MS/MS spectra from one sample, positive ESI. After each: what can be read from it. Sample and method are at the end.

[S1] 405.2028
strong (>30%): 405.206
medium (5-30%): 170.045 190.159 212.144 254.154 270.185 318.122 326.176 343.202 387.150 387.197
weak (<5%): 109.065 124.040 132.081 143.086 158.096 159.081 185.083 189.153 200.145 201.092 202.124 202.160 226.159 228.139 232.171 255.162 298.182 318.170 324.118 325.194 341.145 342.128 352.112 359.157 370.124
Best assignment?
Neutral losses: C8H13NO5 to 202.124. By mass alone: 170.045 C7H8NO4+, 158.096 C11H12N+, 143.086 C11H11+, 132.081 C9H10N+, 124.040 C6H6NO2+, 109.065 C7H9O+. Formula candidates: C21H29N2O6+ 0.45. Observed at 3.9 min.

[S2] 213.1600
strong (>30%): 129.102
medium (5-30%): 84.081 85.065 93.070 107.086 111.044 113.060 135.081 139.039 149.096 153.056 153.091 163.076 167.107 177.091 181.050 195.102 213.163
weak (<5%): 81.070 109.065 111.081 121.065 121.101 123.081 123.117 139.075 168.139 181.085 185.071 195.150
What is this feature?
Likely formula C11H20N2O2 ([M+H]+, ion C11H21N2O2+). Observed at 4.6 min.
Fragment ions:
84.081 = C5H10N+
85.065 = C5H9O+
93.070 = C7H9+
107.086 = C8H11+
109.065 = C7H9O+
111.044 = C6H7O2+
111.081 = C7H11O+
113.060 = C6H9O2+
121.101 = C9H13+ loss of C2H8N2O2
123.117 = C9H15+ loss of C2H6N2O2
129.102 = C6H13N2O+ loss of C5H8O
135.081 = C9H11O+ loss of C2H10N2O
139.075 = C8H11O2+ loss of C3H10N2
149.096 = C10H13O+ loss of CH8N2O
153.091 = C9H13O2+ loss of C2H8N2
167.107 = C10H15O2+ loss of CH6N2
195.150 = C11H19N2O+ loss of H2O

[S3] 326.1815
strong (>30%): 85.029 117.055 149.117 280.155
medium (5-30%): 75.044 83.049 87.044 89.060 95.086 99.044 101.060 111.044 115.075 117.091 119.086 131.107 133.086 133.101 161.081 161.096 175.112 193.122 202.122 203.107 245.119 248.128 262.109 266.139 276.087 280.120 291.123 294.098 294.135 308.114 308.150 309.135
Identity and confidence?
Likely formula C13H24O8 ([M+NH4]+, ion C13H28NO8+). Observed at 4.4 min.
Fragment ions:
75.044 = C3H7O2+
83.049 = C5H7O+
85.029 = C4H5O2+
87.044 = C4H7O2+
89.060 = C4H9O2+
95.086 = C7H11+
99.044 = C5H7O2+
101.060 = C5H9O2+
111.044 = C6H7O2+
115.075 = C6H11O2+
117.055 = C5H9O3+
117.091 = C6H13O2+
119.086 = C9H11+
131.107 = C7H15O2+
133.086 = C6H13O3+
133.101 = C10H13+
149.117 = C7H17O3+
161.081 = C7H13O4+
161.096 = C11H13O+
175.112 = C12H15O+
193.122 = C12H17O2+

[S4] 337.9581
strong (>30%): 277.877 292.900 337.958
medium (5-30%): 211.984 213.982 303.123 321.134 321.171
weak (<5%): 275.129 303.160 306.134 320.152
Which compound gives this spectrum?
Neutral losses: C2H7N to 292.900. Formula candidates: C14H10BrClNO2+ 0.95. Top candidate: [M+H]+ of C14H9BrClNO2. Observed at 5.8 min.

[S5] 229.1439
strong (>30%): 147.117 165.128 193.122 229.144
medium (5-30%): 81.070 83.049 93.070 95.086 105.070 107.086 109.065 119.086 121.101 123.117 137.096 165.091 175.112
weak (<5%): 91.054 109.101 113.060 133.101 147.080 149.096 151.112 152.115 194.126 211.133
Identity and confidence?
A weak lead: FA 12:2;O2, C12H20O4, [M+H]+. Observed at 6.4 min.
Fragment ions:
81.070 = C6H9+
83.049 = C5H7O+
91.054 = C7H7+
93.070 = C7H9+
95.086 = C7H11+
105.070 = C8H9+
107.086 = C8H11+
109.065 = C7H9O+
119.086 = C9H11+
121.101 = C9H13+
123.117 = C9H15+
137.096 = C9H13O+ loss of C3H8O3
147.117 = C11H15+ loss of CH6O4
149.096 = C10H13O+ loss of C2H8O3
165.091 = C10H13O2+ loss of C2H8O2
165.128 = C11H17O+ loss of CH2O2 + H2O
175.112 = C12H15O+ loss of 3 H2O
193.122 = C12H17O2+ loss of 2 H2O
229.144 = precursor

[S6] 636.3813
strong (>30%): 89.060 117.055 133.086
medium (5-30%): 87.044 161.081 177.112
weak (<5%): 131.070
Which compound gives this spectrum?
[M+NH4]+ of C27H54O15, probably COC(=O)COCCOCCOCCOCCOCCOCCOCCOCCOCCOCCOCCOCCO. Class: Carboxylic acids and derivatives. Observed at 5.2 min.
Fragment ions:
87.044 = C4H7O2+
89.060 = C4H9O2+
117.055 = C5H9O3+
133.086 = C6H13O3+
161.081 = C7H13O4+
177.112 = C8H17O4+
Ranked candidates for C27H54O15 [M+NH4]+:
COC(=O)COCCOCCOCCOCCOCCOCCOCCOCCOCCOCCOCCOCCO (73%)
O=C(O)CCOCCOCCOCCOCCOCCOCCOCCOCCOCCOCCOCCOCCO (6%)
something else (21%)

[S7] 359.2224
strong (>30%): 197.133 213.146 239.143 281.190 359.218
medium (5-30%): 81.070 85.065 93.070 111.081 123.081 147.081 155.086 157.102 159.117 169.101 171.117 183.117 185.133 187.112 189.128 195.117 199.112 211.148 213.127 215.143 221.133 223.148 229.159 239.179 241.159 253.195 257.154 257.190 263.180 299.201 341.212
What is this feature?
Neutral losses: H2O to 341.212, C2H4O2 to 299.201. By mass alone: 171.117 C13H15+, 169.101 C13H13+, 159.117 C12H15+, 157.102 C12H13+, 155.086 C12H11+, 123.081 C8H11O+, 111.081 C7H11O+, 93.070 C7H9+, 85.065 C5H9O+, 81.070 C6H9+. Observed at 6.6 min.

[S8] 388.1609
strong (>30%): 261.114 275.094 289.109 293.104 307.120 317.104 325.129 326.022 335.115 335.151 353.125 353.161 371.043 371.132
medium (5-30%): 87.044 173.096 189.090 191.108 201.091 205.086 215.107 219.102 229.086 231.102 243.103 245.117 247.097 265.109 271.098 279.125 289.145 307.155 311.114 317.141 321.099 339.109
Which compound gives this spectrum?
The ion is C17H26NO9+. A better scan would help confirm this. Observed at 4.0 min.

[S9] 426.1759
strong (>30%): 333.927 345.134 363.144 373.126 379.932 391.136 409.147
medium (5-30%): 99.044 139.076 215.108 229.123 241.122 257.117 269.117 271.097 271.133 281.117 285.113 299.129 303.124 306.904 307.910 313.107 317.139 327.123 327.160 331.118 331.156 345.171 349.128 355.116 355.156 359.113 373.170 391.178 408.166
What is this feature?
Best ion formula, uncertain: C20H28NO9+. Another ion of the same compound would help confirm this. Observed at 4.9 min.

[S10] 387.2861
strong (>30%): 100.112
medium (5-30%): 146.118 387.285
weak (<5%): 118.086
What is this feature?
Formula candidates: C20H39N2O5+ 0.55. Top candidate: [M+H]+ of C20H38N2O5. Assuming C20H39N2O5+: assigned ions: 146.118 C7H16NO2+, 118.086 C5H12NO2+, 100.112 C6H14N+. Observed at 6.6 min.

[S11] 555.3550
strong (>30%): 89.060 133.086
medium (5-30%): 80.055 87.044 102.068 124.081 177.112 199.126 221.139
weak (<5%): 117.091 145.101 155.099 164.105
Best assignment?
By mass alone: 133.086 C6H13O3+, 89.060 C4H9O2+, 87.044 C4H7O2+. Observed at 5.7 min.

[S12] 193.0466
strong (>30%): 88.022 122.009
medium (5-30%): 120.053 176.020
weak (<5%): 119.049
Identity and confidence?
[M+H]+ of C6H12N2OS2, probably (3-amino-3-oxopropyl) N,N-dimethylcarbamodithioate, CN(C)C(=S)SCCC(N)=O. Class: Carboxylic acids and derivatives. Observed at 3.9 min.
Fragment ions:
88.022 = C3H6NS+
122.009 = C3H8NS2+ loss of C3H5NO
176.020 = C6H10NOS2+ loss of NH3
Ranked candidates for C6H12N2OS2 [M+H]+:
(3-amino-3-oxopropyl) N,N-dimethylcarbamodithioate, CN(C)C(=S)SCCC(N)=O (72%)
something else (28%)

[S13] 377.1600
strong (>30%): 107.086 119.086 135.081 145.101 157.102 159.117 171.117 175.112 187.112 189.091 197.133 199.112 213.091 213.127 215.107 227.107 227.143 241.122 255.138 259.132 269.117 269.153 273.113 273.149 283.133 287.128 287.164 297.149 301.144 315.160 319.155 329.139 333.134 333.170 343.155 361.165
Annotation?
The ion is C20H25O7+. Observed at 6.3 min.
Fragment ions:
107.086 = C8H11+
119.086 = C9H11+
135.081 = C9H11O+
145.101 = C11H13+
157.102 = C12H13+
159.117 = C12H15+
171.117 = C13H15+
175.112 = C12H15O+
187.112 = C13H15O+
189.091 = C12H13O2+
197.133 = C15H17+
199.112 = C14H15O+
213.091 = C14H13O2+
213.127 = C15H17O+
215.107 = C14H15O2+
227.107 = C15H15O2+
227.143 = C16H19O+
241.122 = C16H17O2+
255.138 = C17H19O2+
259.132 = C16H19O3+
269.117 = C17H17O3+
269.153 = C18H21O2+
273.113 = C16H17O4+
273.149 = C17H21O3+
283.133 = C18H19O3+ loss of C2H6O4
287.128 = C17H19O4+ loss of C3H6O3
287.164 = C18H23O3+ loss of C2H2O4
297.149 = C19H21O3+ loss of CH4O4
301.144 = C18H21O4+ loss of C2H4O3
315.160 = C19H23O4+ loss of CH2O3
319.155 = C18H23O5+ loss of C2H2O2
329.139 = C19H21O5+ loss of CH4O2
333.134 = C18H21O6+ loss of C2H4O
333.170 = C19H25O5+ loss of CO2

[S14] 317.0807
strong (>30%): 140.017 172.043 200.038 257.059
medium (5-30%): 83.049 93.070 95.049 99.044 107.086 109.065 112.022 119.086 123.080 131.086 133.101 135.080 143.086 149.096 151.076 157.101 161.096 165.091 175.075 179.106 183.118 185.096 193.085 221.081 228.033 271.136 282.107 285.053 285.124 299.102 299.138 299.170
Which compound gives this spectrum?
Likely formula C12H16N2O6S ([M+H]+, ion C12H17N2O6S+). Observed at 4.4 min.
Fragment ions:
83.049 = C5H7O+
93.070 = C7H9+
95.049 = C6H7O+
99.044 = C5H7O2+
107.086 = C8H11+
109.065 = C7H9O+
112.022 = C5H6NS+
119.086 = C9H11+
123.080 = C8H11O+
131.086 = C10H11+
133.101 = C10H13+
135.080 = C9H11O+
140.017 = C6H6NOS+
143.086 = C11H11+
149.096 = C10H13O+
151.076 = C9H11O2+
157.101 = C12H13+
161.096 = C11H13O+
165.091 = C10H13O2+
172.043 = C7H10NO2S+
175.075 = C11H11O2+
179.106 = C11H15O2+
193.085 = C11H13O3+
200.038 = C8H10NO3S+
221.081 = C12H13O4+ loss of H4N2O2S
228.033 = C9H10NO4S+ loss of C3H7NO2
257.059 = C10H13N2O4S+ loss of C2H4O2
285.053 = C11H13N2O5S+ loss of CH4O

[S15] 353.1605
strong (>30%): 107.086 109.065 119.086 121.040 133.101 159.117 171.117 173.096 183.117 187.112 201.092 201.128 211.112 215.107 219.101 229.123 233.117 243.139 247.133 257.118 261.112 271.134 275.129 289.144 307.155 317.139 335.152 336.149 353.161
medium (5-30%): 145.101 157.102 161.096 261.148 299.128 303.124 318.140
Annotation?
Likely formula C18H24O7 ([M+H]+, ion C18H25O7+). Observed at 5.7 min.
Fragment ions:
107.086 = C8H11+
109.065 = C7H9O+
119.086 = C9H11+
133.101 = C10H13+
145.101 = C11H13+
157.102 = C12H13+
159.117 = C12H15+
161.096 = C11H13O+
171.117 = C13H15+
173.096 = C12H13O+
183.117 = C14H15+
187.112 = C13H15O+
201.092 = C13H13O2+
201.128 = C14H17O+
211.112 = C15H15O+
215.107 = C14H15O2+
219.101 = C13H15O3+
229.123 = C15H17O2+
233.117 = C14H17O3+
243.139 = C16H19O2+
247.133 = C15H19O3+
257.118 = C16H17O3+ loss of C2H8O4
261.112 = C15H17O4+ loss of C3H8O3
261.148 = C16H21O3+ loss of C2H4O4
271.134 = C17H19O3+ loss of CH6O4
275.129 = C16H19O4+ loss of C2H6O3
289.144 = C17H21O4+ loss of CH2O2 + H2O
299.128 = C18H19O4+ loss of 3 H2O
303.124 = C17H19O5+ loss of CH6O2
307.155 = C17H23O5+ loss of CH2O2
317.139 = C18H21O5+ loss of 2 H2O
353.161 = precursor

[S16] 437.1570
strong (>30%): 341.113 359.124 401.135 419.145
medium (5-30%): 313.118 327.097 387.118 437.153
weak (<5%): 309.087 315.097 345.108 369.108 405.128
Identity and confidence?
Neutral losses: H2O to 419.145, 2 H2O to 401.135. Formula candidates: C20H25N2O9+ 0.55. Top candidate: [M+H]+ of C20H24N2O9. Assuming C20H25N2O9+: fragment formulas: 419.145 C20H23N2O8+, 401.135 C20H21N2O7+, 387.118 C19H19N2O7+, 369.108 C19H17N2O6+, 359.124 C18H19N2O6+, 345.108 C17H17N2O6+, 341.113 C18H17N2O5+, 313.118 C17H17N2O4+. Observed at 5.0 min.

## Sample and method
Source given for the study: environmental samples
Instrument: Q Exactive
Study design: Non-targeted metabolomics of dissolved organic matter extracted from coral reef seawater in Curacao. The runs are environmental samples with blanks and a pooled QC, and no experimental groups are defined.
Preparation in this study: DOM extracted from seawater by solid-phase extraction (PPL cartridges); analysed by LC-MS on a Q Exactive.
Sample metadata: extract: solid-phase extraction (PPL); method: Q Exactive LC-MS; material: coral reef seawater dissolved organic matter; setting: coral reef
Data set: DOM - Curacao Coral Reef
